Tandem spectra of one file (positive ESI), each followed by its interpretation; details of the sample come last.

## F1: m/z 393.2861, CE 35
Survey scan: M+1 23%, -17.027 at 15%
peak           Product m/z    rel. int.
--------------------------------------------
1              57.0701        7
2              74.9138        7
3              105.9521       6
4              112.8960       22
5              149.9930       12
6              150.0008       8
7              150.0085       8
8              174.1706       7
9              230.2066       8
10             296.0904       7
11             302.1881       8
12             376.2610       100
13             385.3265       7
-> Ion formula C21H37N4O3+; adduct and structure open. This scan alone may not settle the call. Estimated probability 0.93. It comes off at 10.7 min.
Fragment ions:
- 376.2610: C21H34N3O3+ (NH3 lost)
- 57.0701: C4H9+

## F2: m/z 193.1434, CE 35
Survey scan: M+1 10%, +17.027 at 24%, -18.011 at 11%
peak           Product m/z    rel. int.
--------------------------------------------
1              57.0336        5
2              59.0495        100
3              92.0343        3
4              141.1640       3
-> Likely formula C9H20O4 ([M+H]+, ion C9H21O4+). Estimated probability 0.70. It comes off at 10.7 min.
Ranked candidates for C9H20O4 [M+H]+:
- 2-[2-(2-hydroxypropoxy)propoxy]propan-1-ol, CC(O)COC(C)COC(C)CO: 0.30
- 3-[3-(3-hydroxypropoxy)propoxy]propan-1-ol, OCCCOCCCOCCCO: 0.10
- CC(CO)OCCCOCCCO (in silico): 0.03
- none of these: 0.57
Fragment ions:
- 59.0495: C3H7O+
- 57.0336: C3H5O+

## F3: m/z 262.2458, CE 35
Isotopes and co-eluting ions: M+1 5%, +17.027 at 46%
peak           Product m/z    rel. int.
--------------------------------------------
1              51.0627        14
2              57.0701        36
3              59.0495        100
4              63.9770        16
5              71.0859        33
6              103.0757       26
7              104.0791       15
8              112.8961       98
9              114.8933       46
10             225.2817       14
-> Ion formula C15H33O3+; adduct and structure open. The selected precursor is its M+1 isotope peak. It comes off at 10.7 min.

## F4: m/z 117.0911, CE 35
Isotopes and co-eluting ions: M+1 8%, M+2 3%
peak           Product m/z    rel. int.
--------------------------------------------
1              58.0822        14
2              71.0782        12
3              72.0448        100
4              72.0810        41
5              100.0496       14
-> Likely formula C6H12O2 ([M+H]+, ion C6H13O2+). Much of the strong signal is not assigned to this ion. It comes off at 10.7 min.

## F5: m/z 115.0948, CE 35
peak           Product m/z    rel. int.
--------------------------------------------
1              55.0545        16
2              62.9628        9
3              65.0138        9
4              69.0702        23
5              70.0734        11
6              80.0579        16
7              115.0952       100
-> Ion formula C6H12NO+; adduct and structure open. The selected precursor is its M+1 isotope peak. The spectrum may be mixed. It comes off at 10.7 min.

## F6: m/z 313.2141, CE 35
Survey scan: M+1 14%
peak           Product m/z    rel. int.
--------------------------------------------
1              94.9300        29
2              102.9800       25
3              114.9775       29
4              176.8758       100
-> Ion formula C16H34KO3+; adduct and structure open. This ion alone may not settle the call. Much of the strong signal is not assigned to this ion. It comes off at 10.7 min.

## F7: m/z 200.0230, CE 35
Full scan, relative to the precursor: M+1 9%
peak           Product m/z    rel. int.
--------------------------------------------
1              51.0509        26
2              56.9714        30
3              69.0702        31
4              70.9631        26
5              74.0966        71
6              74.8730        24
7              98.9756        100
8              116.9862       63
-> Likely inorganic or metal-containing ion. Estimated probability 0.80. It comes off at 10.7 min.

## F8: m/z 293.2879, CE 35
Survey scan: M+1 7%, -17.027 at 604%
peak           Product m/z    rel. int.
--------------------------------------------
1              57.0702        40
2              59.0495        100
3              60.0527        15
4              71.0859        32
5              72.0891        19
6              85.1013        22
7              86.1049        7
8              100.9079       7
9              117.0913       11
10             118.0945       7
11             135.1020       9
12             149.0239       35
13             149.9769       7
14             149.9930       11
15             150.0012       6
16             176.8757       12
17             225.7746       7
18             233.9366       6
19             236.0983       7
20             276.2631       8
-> Likely formula C16H34O3 ([M+NH4]+, ion C16H38NO3+). The selected precursor is its M+1 isotope peak. Estimated probability 0.89. It comes off at 10.7 min.

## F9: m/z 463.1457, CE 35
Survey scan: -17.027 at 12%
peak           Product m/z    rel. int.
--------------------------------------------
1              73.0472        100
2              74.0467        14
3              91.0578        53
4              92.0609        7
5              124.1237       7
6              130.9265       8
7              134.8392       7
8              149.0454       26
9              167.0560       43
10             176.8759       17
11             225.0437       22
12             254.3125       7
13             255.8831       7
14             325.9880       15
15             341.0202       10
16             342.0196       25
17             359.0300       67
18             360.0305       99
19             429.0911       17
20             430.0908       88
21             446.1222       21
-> Likely siloxane background ion. Estimated probability 0.95. It comes off at 10.7 min.

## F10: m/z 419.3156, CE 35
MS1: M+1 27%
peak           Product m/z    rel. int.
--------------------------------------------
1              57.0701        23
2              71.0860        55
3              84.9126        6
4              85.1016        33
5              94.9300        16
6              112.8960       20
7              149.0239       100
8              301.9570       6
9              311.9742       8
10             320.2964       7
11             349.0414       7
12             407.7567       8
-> Formula candidates: C26H43O4+ 0.80. Top candidate: [M+H]+ of C26H42O4. Assuming C26H43O4+: assigned ions: 149.0239 C8H5O3+, 85.1016 C6H13+, 71.0860 C5H11+, 57.0701 C4H9+. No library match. It comes off at 10.7 min.

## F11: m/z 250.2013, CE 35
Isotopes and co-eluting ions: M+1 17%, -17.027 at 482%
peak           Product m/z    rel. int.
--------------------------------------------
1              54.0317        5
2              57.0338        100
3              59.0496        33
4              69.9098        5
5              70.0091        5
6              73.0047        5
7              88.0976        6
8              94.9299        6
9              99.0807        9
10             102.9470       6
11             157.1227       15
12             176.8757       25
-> Best ion formula, uncertain: C12H28NO4+. Estimated probability 0.67. It comes off at 10.7 min.
Ranked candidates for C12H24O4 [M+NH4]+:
- C=CCOCC(C)OCC(C)OCC(C)O: 0.31
- 2-[2-(2-prop-2-enoxypropoxy)propoxy]propan-1-ol, C=CCOC(C)COC(C)COC(C)CO: 0.05
- none of these: 0.64
Fragment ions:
- 157.1227: C9H17O2+ (C3H11NO2 lost)
- 99.0807: C6H11O+
- 59.0496: C3H7O+
- 57.0338: C3H5O+

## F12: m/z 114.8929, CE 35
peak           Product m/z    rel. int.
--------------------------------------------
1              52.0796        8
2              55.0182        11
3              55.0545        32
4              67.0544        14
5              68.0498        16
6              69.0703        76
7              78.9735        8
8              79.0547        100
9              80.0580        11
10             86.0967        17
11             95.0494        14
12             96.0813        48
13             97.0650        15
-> No formula scored well. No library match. The spectrum may be mixed. It comes off at 10.7 min.

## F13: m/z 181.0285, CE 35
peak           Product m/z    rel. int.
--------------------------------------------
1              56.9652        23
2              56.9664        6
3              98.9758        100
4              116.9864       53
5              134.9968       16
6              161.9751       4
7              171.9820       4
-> Likely inorganic or metal-containing ion. Estimated probability 0.80. It comes off at 10.7 min.

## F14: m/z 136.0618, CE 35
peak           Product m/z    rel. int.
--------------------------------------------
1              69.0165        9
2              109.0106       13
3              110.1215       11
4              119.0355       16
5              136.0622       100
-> Ion formula C5H6N5+; adduct and structure open. The spectrum may be mixed. It comes off at 10.7 min.

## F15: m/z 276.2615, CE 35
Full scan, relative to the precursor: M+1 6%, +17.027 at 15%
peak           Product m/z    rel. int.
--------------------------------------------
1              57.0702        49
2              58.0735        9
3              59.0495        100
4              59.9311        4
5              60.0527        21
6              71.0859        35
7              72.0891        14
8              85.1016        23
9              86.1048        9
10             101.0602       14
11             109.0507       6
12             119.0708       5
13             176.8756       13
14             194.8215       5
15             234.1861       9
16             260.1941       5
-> Likely formula C16H34O3 ([M+H]+, ion C16H35O3+). The selected precursor is its M+1 isotope peak. Estimated probability 0.92. It comes off at 10.7 min.

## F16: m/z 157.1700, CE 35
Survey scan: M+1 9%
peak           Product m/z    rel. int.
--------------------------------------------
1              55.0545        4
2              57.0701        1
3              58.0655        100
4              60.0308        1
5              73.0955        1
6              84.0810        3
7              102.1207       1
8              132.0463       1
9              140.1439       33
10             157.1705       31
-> [M+H]+ of C9H20N2; best candidate, uncertain: 4-Amino-2,2,6,6-tetramethylpyridine, CC1(C)CC(N)CC(C)(C)N1. Estimated probability 0.66. It comes off at 10.7 min.
Ranked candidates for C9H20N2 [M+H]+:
- 4-Amino-2,2,6,6-tetramethylpyridine, CC1(C)CC(N)CC(C)(C)N1: 0.66
- none of these: 0.34
Fragment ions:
- 157.1705: C9H21N2+ (precursor)
- 140.1439: C9H18N+ (NH3 lost)
- 58.0655: C3H8N+ (C6H13N lost)
- 55.0545: C4H7+

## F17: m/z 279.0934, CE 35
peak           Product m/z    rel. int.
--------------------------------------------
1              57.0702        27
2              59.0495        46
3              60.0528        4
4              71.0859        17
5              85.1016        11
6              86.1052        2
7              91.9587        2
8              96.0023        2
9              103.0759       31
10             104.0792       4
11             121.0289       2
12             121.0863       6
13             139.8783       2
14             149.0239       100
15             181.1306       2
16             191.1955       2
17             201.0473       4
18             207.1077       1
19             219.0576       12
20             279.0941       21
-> Best ion formula, uncertain: C18H16OP+. Much of the strong signal is not assigned to this ion. The spectrum may be mixed. It comes off at 10.7 min.

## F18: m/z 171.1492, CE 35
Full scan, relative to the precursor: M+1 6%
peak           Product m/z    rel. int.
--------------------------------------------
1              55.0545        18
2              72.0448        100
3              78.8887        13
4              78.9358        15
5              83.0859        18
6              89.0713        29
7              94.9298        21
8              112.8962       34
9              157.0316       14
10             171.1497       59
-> [M+H]+ of C9H18N2O; best candidate, uncertain: 3-Cyclohexyl-1,1-dimethylurea, CN(C)C(=O)NC1CCCCC1. Estimated probability 0.60. It comes off at 10.7 min.
Ranked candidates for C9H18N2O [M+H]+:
- 3-Cyclohexyl-1,1-dimethylurea, CN(C)C(=O)NC1CCCCC1: 0.60
- N,N,4,4,6-pentamethyl-5,6-dihydro-1,3-oxazin-2-amine, CC1CC(C)(C)N=C(N(C)C)O1: 0.05
- none of these: 0.35
Fragment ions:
- 171.1497: C9H19N2O+ (precursor)
- 89.0713: C3H9N2O+ (C6H10 lost)
- 83.0859: C6H11+ (C3H8N2O lost)
- 72.0448: C3H6NO+ (C6H13N lost)
- 55.0545: C4H7+

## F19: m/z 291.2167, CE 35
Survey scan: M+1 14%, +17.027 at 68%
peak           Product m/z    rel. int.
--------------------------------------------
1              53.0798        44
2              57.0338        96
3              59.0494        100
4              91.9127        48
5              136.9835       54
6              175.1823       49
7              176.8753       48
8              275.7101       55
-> Best ion formula, uncertain: C15H31O5+. Much of the strong signal is not assigned to this ion. It comes off at 10.7 min.

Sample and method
Organism: Vibrio cholerae
MS platform: Thermo Fusion Orbitrap
Sample: strain: N16961 background; method: hilic pos; material: bacterial cells; sample source: Bacterial origin; factor: mutanat
Dataset: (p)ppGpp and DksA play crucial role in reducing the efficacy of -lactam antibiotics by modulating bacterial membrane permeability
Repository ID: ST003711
